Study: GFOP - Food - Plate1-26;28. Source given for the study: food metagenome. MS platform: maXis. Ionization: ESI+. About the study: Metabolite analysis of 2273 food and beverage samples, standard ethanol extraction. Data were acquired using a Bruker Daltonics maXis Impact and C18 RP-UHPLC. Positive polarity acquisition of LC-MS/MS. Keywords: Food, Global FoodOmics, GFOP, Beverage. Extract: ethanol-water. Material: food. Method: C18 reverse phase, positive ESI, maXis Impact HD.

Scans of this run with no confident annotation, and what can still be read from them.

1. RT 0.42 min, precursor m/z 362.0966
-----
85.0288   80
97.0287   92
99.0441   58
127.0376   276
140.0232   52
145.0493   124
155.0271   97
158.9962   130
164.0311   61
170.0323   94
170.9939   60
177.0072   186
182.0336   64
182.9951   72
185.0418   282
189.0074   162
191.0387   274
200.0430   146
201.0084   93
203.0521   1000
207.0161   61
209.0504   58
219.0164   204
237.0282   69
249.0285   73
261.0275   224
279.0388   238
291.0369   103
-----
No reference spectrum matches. No confident formula. Mass differences fit C6H10O5 to 200.0430. By mass alone: 99.0441 C5H7O2+, 97.0287 C5H5O2+, 85.0288 C4H5O2+.

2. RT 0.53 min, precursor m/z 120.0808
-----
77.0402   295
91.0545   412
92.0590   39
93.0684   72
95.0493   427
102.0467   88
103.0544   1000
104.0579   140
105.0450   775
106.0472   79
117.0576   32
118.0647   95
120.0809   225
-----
Assigned ions: 103.0544 C8H7+, 91.0545 C7H7+. Composition C8H10N+; not identified further. Much of the strong signal is not assigned to this ion.

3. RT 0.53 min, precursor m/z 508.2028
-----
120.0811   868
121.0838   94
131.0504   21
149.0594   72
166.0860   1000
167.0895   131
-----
Best ion formula, uncertain: C21H34NO13+. This ion alone may not settle the call. Confidence 0.62.

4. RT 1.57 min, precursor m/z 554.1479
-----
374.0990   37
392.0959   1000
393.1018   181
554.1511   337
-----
Best ion formula, uncertain: C22H29NNaO14+. Confidence 0.72.

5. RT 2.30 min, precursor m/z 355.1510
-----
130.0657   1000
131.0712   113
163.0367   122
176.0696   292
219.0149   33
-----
C16H23N2O7+; most likely C16H19NO7 as [M+NH4]+. No structure assigned. Likely class: Indoles and derivatives. This scan alone may not settle the call. Confidence 0.92.
Possible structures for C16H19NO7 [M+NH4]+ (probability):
1-DL-(Indole-3-acetyl)-myo-inositol, O=C(Cc1c[nH]c2ccccc12)OC1C(O)C(O)C(O)C(O)C1O, p=43%
Iaa-glucose, O=C(Cc1c[nH]c2ccccc12)OC1OC(CO)C(O)C(O)C1O, p=3%
none of these, p=54%

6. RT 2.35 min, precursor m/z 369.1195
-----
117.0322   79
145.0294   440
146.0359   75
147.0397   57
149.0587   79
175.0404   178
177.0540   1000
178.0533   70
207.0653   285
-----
Composition C17H21O9+; not identified further. This scan alone may not settle the call. Confidence 0.94.

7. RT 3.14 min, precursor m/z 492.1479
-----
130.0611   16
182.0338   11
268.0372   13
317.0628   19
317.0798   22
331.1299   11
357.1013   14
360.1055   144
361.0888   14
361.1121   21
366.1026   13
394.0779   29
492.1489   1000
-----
C21H27NNaO11+; most likely C21H27NO11 as [M+Na]+. No structure assigned. Confidence 0.88.
Possible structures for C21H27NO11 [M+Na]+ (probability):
O=C(Cc1c[nH]c2ccccc12)OC1C(O)C(O)C(OC2OCC(O)C(O)C2O)C(O)C1O, p=10%
none of these, p=90%

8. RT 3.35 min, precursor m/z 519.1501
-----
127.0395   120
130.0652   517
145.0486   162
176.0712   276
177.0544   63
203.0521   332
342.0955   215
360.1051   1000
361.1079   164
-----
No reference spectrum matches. No confident formula. By mass alone: 130.0652 C9H8N+, 127.0395 C6H7O3+.

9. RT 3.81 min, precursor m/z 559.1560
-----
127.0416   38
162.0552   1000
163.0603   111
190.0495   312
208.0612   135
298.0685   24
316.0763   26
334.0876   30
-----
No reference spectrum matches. Ranked ion formulas (unconfirmed): C26H27N2O12+ 0.53; C18H33N4O12P2+ 0.08.

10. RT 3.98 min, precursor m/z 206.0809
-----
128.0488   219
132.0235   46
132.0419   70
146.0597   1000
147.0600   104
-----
Tentatively Methyl oxindole-3-acetate, COC(=O)CC1C(=O)Nc2ccccc21 (C11H11NO3, [M+H]+). Likely class: Indoles and derivatives. Confidence 0.69.
Possible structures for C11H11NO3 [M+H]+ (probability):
Methyl oxindole-3-acetate, COC(=O)CC1C(=O)Nc2ccccc21, p=69%
2-(4-oxo-2,3-dihydro-1H-quinolin-2-yl)acetic acid, O=C(O)CC1CC(=O)c2ccccc2N1, p=4%
none of these, p=27%

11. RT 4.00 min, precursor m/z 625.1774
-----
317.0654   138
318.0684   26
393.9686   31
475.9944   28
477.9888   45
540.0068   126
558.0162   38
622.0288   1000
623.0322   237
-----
Composition C28H33O16+; not identified further. Much of the strong signal is not assigned to this ion.

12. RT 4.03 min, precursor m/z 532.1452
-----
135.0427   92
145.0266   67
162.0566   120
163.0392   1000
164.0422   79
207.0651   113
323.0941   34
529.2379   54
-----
Best ion formula, uncertain: C25H26NO12+. Confidence 0.80.

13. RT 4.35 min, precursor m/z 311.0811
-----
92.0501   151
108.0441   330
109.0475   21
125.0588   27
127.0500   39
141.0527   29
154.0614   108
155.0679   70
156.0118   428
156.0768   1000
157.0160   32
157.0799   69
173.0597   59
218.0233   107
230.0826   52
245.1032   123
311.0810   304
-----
Peaks explained: 156.0768 C6H10N3O2+, 156.0118 C6H6NO2S+, 108.0441 C6H6NO+. [M+H]+ of C12H14N4O4S, probably Sulfadimethoxine, COc1cc(NS(=O)(=O)c2ccc(N)cc2)nc(OC)n1. Likely class: Benzene and substituted derivatives. Confidence 0.79.
Possible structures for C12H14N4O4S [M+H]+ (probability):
Sulfadimethoxine, COc1cc(NS(=O)(=O)c2ccc(N)cc2)nc(OC)n1, p=79%
sulphamoprine, COc1cc(OC)nc(NS(=O)(=O)c2ccc(N)cc2)n1, p=9%
Sulfadoxine, COc1ncnc(NS(=O)(=O)c2ccc(N)cc2)c1OC, p=5%
none of these, p=7%

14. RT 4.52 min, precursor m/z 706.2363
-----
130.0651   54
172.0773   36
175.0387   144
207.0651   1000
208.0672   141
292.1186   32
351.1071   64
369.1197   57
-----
Fragments: 369.1197 C17H21O9+, 351.1071 C17H19O8+, 207.0651 C11H11O4+, 175.0387 C10H7O3+, 130.0651 C9H8N+. Best ion formula, uncertain: C33H40NO16+. Confidence 0.70.

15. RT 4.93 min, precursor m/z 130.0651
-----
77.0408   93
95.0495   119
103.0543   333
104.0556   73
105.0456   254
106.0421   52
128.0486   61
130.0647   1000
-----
Best ion formula, uncertain: C9H8N+. The call may need more than this one scan.

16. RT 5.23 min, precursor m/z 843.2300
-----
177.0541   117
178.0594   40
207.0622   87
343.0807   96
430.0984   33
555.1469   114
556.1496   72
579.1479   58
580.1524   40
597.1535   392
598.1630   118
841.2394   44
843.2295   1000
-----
Main product ions: 555.1469 C26H28NaO12+, 343.0807 C18H15O7+, 207.0622 C9H12NaO4+, 177.0541 C10H9O3+. Composition C38H44NaO20+; not identified further.

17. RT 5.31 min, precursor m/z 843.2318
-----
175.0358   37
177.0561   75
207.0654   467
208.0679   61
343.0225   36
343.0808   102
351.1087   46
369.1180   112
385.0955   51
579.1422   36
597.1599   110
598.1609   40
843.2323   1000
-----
Tentatively COc1cc(C=CC(=O)OCC2OC(COC(C)=O)(OC3OC(COC(C)=O)C(O)C(O)C3OC(C)=O)C(OC(=O)C=Cc3ccc(O)c(OC)c3)C2O)ccc1O or a related isomer (C38H44O20, [M+Na]+). Likely class: Carboxylic acids and derivatives. This scan alone may not settle the call. Confidence 0.52.
Possible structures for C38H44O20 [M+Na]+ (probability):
COc1cc(C=CC(=O)OCC2OC(COC(C)=O)(OC3OC(COC(C)=O)C(O)C(O)C3OC(C)=O)C(OC(=O)C=Cc3ccc(O)c(OC)c3)C2O)ccc1O, p=7%
COc1cc(C=CC(=O)OCC2OC(CO)(OC3OC(COC(C)=O)C(O)C(O)C3OC(C)=O)C(OC(=O)C=Cc3ccc(O)c(OC)c3)C2OC(C)=O)ccc1O (in silico), p=5%
none of these, p=88%

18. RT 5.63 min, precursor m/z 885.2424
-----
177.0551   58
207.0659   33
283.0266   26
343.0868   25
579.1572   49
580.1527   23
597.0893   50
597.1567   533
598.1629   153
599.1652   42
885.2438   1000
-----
Tentatively COc1cc(C=CC(=O)OCC2OC(COC(C)=O)(OC3OC(COC(C)=O)C(OC(C)=O)C(O)C3OC(C)=O)C(OC(=O)C=Cc3ccc(O)c(OC)c3)C2O)ccc1O or a related isomer (C40H46O21, [M+Na]+). Likely class: Carboxylic acids and derivatives. Confidence 0.64.
Possible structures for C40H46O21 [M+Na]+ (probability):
COc1cc(C=CC(=O)OCC2OC(COC(C)=O)(OC3OC(COC(C)=O)C(OC(C)=O)C(O)C3OC(C)=O)C(OC(=O)C=Cc3ccc(O)c(OC)c3)C2O)ccc1O, p=64%
COc1cc(C=CC(=O)OCC2OC(COC(C)=O)(OC3OC(COC(C)=O)C(OC(C)=O)C(OC(C)=O)C3O)C(OC(=O)C=Cc3ccc(O)c(OC)c3)C2O)ccc1O, p=13%
COc1cc(C=CC(=O)OCC2OC(COC(C)=O)(OC3OC(COC(C)=O)C(O)C(OC(C)=O)C3OC(C)=O)C(OC(=O)C=Cc3ccc(O)c(OC)c3)C2O)ccc1O, p=13%
COc1cc(C=CC(=O)OCC2OC(CO)(OC3OC(COC(C)=O)C(OC(C)=O)C(OC(C)=O)C3OC(C)=O)C(OC(=O)C=Cc3ccc(O)c(OC)c3)C2O)ccc1O, p=4%
none of these, p=6%

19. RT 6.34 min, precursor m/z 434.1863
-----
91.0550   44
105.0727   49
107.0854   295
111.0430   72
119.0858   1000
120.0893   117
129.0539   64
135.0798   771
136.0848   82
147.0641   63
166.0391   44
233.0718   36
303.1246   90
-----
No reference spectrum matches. No confident formula. By mass alone: 119.0858 C9H11+, 107.0854 C8H11+.
